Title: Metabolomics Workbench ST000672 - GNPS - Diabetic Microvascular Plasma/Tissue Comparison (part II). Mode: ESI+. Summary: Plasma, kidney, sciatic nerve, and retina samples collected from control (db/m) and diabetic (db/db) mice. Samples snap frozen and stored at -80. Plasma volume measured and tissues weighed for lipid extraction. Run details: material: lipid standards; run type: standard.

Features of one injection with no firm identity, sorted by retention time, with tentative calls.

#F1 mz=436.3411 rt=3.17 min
{"mz_values": [149.0230, 149.0367, 167.0369, 179.1089, 183.9476, 261.1425, 261.1676, 271.9666, 279.1569, 279.1731, 367.2872, 376.2594, 391.2849, 391.3234, 391.3394, 401.3240, 419.3147, 436.3452], "intensity_values": [45, 7, 3, 4, 11, 3, 3, 3, 4, 4, 40, 2, 59, 2, 2, 3, 3, 100], "label": ["C8H5O3+", "", "", "", "", "", "", "", "C16H23O4+", "", "", "", "C24H39O4+ loss of C2H7N", "", "", "", "C26H43O4+ loss of NH3", "C26H46NO4+ (precursor)"]}
Assignment: Composition C26H46NO4+; not identified further. Class: Benzene and substituted derivatives. A better scan would help confirm this. (p = 0.97)

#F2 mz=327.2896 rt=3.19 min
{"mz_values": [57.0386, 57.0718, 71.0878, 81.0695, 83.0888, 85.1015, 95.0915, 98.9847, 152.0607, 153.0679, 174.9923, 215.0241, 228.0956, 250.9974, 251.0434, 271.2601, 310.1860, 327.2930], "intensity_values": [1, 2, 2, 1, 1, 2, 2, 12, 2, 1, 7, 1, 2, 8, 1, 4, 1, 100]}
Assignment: Ion formula probably C20H39O3+. A better scan would help confirm this.

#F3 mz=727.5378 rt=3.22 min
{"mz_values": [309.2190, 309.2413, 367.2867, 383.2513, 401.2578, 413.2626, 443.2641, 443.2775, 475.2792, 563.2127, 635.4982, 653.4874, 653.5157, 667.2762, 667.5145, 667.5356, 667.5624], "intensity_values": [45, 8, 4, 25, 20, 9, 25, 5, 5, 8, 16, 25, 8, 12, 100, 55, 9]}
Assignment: Losses from the precursor: C2H4O2 to 667.5145. Tentative formulas, best first: C40H76N2O7P+ (score 0.09, explains 91%).

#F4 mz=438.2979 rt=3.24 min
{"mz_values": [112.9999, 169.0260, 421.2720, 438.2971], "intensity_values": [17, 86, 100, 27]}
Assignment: Losses from the precursor: NH3 to 421.2720. Tentative formulas, best first: C21H45NO6P+ (score 0.67, explains 96%); C26H41NNaO3+ (score 0.15, explains 96%). Assuming C21H45NO6P+: peaks explained: 421.2720 C21H42O6P+, 169.0260 C4H10O5P+, 112.9999 CH6O4P+.

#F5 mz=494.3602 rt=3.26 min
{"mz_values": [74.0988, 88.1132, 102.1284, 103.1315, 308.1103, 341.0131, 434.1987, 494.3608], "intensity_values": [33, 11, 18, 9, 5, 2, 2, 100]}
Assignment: Low-mass fragments fit 102.1284 C6H16N+, 88.1132 C5H14N+.

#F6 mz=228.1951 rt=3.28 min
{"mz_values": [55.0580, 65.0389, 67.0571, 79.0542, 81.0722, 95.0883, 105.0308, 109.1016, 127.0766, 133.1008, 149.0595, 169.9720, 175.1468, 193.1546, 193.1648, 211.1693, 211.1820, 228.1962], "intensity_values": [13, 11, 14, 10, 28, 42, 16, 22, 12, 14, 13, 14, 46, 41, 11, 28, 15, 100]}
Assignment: Composition C13H26NO2+; not identified further. A better scan would help confirm this.

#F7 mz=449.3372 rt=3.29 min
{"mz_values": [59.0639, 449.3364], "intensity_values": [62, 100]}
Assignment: Composition C26H45N2O4+; not identified further. Another ion of the same compound would help confirm this.

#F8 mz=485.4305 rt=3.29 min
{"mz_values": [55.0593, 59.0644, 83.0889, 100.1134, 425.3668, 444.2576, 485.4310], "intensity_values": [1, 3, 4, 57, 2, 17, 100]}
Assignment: Low-mass fragments fit 100.1134 C6H14N+. Tentative formulas, best first: C28H57N2O4+ (score 0.30, explains 47%).

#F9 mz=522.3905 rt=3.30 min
{"mz_values": [60.0876, 88.1176, 100.1097, 102.1288, 132.1391, 462.2285, 522.3944], "intensity_values": [3, 3, 3, 96, 18, 3, 100], "label": ["", "", "", "C6H16N+", "C7H18NO+", "", "C27H57NO6P+ (precursor)"]}
Assignment: Ion formula probably C27H57NO6P+. (p = 0.60)

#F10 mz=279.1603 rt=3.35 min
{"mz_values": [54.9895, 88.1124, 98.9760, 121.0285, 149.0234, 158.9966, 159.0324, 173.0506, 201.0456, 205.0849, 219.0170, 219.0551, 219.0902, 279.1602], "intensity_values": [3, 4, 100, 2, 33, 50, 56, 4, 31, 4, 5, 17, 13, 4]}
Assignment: Ion formula probably C16H23O4+. Possibly formed in the source. Much of the strong signal is not assigned to this ion.

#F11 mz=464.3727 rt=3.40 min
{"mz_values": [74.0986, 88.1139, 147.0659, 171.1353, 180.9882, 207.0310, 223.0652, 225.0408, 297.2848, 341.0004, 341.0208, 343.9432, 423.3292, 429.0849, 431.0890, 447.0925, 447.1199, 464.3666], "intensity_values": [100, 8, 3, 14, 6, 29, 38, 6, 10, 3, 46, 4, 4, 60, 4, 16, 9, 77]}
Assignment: Reads as siloxane background ion. (p = 0.95)

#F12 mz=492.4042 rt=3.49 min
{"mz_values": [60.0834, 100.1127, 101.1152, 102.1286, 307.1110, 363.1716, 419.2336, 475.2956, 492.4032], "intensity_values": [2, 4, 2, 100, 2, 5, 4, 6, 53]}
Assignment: Ion formula probably C30H54NO4+. A better scan would help confirm this. (p = 0.80)

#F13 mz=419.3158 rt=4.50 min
{"mz_values": [57.0723, 71.0864, 85.1028, 88.1142, 127.1498, 149.0231, 167.0330, 211.0965, 275.1671, 279.1621, 280.9245, 280.9697, 293.1743, 298.9456, 340.9622, 358.9392, 359.0011, 419.3151], "intensity_values": [3, 12, 12, 5, 13, 75, 7, 4, 13, 3, 4, 4, 9, 3, 3, 3, 5, 100], "label": ["", "C5H11+", "C6H13+", "", "C9H19+", "C8H5O3+", "C8H7O4+", "C11H15O4+", "C17H23O3+", "C16H23O4+", "", "", "C17H25O4+", "", "", "", "", "C26H43O4+ (precursor)"]}
Assignment: [M+H]+ of C26H42O4; probably Diisononyl phthalate, CC(C)CCCCCCOC(=O)c1ccccc1C(=O)OCCCCCCC(C)C or a near isomer. Class: Benzene and substituted derivatives. (p = 0.73).
Candidates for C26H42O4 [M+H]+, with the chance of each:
Diisononyl phthalate, CC(C)CCCCCCOC(=O)c1ccccc1C(=O)OCCCCCCC(C)C (73%)
Bis(3,5,5-trimethylhexyl) phthalate, CC(CCOC(=O)c1ccccc1C(=O)OCCC(C)CC(C)(C)C)CC(C)(C)C (8%)
not listed (19%)

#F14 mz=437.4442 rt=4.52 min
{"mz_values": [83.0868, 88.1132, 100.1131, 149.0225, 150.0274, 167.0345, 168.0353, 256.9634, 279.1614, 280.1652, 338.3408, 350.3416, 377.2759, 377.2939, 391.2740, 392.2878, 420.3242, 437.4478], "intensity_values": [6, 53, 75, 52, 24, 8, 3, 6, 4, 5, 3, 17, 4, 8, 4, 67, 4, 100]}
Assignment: Ion formula probably C28H57N2O+. A better scan would help confirm this.

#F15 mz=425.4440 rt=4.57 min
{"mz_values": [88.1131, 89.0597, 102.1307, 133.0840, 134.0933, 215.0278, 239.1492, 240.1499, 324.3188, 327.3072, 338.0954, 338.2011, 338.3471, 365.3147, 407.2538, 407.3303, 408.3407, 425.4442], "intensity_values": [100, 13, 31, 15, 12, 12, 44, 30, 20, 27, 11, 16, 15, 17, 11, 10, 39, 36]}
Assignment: Low-mass fragments fit 89.0597 C4H9O2+, 88.1131 C5H14N+.

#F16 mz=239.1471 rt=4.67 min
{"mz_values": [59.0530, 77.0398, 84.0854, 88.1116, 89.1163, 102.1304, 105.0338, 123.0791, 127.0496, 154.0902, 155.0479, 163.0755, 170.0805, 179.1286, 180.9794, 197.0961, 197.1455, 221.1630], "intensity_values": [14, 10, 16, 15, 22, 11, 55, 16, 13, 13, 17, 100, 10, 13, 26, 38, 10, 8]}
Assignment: Low-mass fragments fit 88.1116 C5H14N+.

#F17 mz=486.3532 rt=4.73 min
{"mz_values": [58.0650, 88.1136, 102.1233, 217.9613, 239.1450, 260.0175, 278.0153, 365.9836, 366.1216, 382.0287, 383.1086, 399.2439, 426.0171, 426.0558, 426.3373, 469.3830, 486.3542], "intensity_values": [1, 48, 3, 1, 2, 4, 2, 5, 4, 1, 4, 16, 7, 7, 6, 5, 100], "label": ["", "C5H14N+", "", "", "C17H19O+", "", "", "", "", "", "", "", "", "", "", "", "C28H49NNaO4+ (precursor)"]}
Assignment: Ion formula probably C28H49NNaO4+. Another ion of the same compound would help confirm this. (p = 0.82)

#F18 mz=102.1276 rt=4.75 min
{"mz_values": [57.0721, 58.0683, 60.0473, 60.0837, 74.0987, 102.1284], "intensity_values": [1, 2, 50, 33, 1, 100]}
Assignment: Ion formula probably C6H16N+.

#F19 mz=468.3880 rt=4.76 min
{"mz_values": [88.1130, 89.0613, 100.0827, 133.0847, 133.0922, 177.1125, 216.0249, 243.9372, 283.1727, 415.3256, 451.3617, 451.4512, 468.3867], "intensity_values": [5, 10, 2, 11, 2, 4, 6, 4, 61, 2, 17, 4, 100], "label": ["", "", "", "", "", "", "", "", "C12H27O7+", "", "C24H51O7+ loss of NH3", "", "C24H54NO7+ (precursor)"]}
Assignment: [M+NH4]+ of C24H50O7; a weak lead is Hexaethylene glycol monododecyl ether, CCCCCCCCCCCCOCCOCCOCCOCCOCCOCCO or something close to it. Class: Organooxygen compounds. (p = 0.51).
Candidates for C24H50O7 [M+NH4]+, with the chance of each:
Hexaethylene glycol monododecyl ether, CCCCCCCCCCCCOCCOCCOCCOCCOCCOCCO (27%)
CCCCCCCCCCC(C)OCCOCCOCCOCCOCCOCCO (in silico) (4%)
CCCCCCCC(CCCC)OCCOCCOCCOCCOCCOCCO (3%)
not listed (66%)

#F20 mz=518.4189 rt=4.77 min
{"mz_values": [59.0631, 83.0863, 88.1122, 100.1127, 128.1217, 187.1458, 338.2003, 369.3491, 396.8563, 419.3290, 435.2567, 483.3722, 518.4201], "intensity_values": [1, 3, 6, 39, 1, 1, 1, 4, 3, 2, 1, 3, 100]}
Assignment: Tentative formulas, best first: C32H56NO4+ (score 0.86, explains 68%). Assuming C32H56NO4+: peaks explained: 419.3290 C30H43O+, 369.3491 C27H45+, 83.0863 C6H11+.

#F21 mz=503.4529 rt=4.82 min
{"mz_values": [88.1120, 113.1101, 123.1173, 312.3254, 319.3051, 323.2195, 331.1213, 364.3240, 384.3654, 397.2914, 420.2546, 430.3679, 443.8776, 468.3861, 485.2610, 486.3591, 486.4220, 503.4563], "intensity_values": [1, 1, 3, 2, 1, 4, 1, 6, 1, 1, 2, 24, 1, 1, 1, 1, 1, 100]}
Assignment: Low-mass fragments fit 123.1173 C9H15+. Tentative formulas, best first: C32H59N2O2+ (score 0.18, explains 55%).

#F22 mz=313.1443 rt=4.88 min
{"mz_values": [65.0397, 91.0549, 121.0342, 149.0230, 205.0856, 239.0721, 271.9443, 296.1860, 313.1429], "intensity_values": [3, 76, 3, 100, 23, 2, 2, 2, 46], "label": ["", "C7H7+", "", "C8H5O3+", "C12H13O3+", "", "", "", "C19H21O4+ (precursor)"]}
Assignment: [M+H]+ of C19H20O4; probably Benzyl butyl phthalate, CCCCOC(=O)c1ccccc1C(=O)OCc1ccccc1 or a near isomer. Class: Benzene and substituted derivatives. (p = 0.81).
Candidates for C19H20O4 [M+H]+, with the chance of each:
Benzyl butyl phthalate, CCCCOC(=O)c1ccccc1C(=O)OCc1ccccc1 (45%)
not listed (55%)

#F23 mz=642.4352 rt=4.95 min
{"mz_values": [105.0700, 385.2949, 505.3529, 519.3308, 625.4079, 642.4382], "intensity_values": [12, 5, 6, 3, 100, 47], "label": ["C8H9+", "C22H41O5+", "C30H49O6+", "", "C38H57O7+ loss of NH3", "C38H60NO7+ (precursor)"]}
Assignment: Ion formula probably C38H60NO7+. (p = 0.51).
Candidates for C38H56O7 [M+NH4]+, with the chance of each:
CCCCCCCCCCCCCCCC(=O)OCC(O)C1OC(c2ccc(C)cc2)OC2COC(c3ccc(C)cc3)OC21 (in silico) (10%)
not listed (90%)

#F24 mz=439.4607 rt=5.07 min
{"mz_values": [88.1129, 89.0599, 100.1122, 102.1282, 133.0884, 239.1462, 240.1501, 338.2118, 352.3593, 357.1855, 379.1429, 379.2018, 397.2838, 398.2956, 421.3803, 422.3403, 422.3574, 439.4622], "intensity_values": [100, 6, 5, 4, 7, 22, 8, 15, 38, 6, 7, 7, 3, 18, 7, 5, 18, 65], "label": ["C5H14N+", "", "C6H14N+", "", "", "", "", "", "C23H46NO+ loss of C5H13N", "", "", "", "", "", "", "", "", "C28H59N2O+ (precursor)"]}
Assignment: Composition C28H59N2O+; not identified further. A better scan would help confirm this. (p = 0.92)

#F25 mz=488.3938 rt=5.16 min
{"mz_values": [57.0724, 127.1125, 327.2531, 359.2057, 471.3305, 488.3936], "intensity_values": [3, 7, 100, 3, 10, 57], "label": ["", "C8H15O+", "C19H35O4+", "", "", "C27H54NO6+ (precursor)"]}
Assignment: Ion formula probably C27H54NO6+.
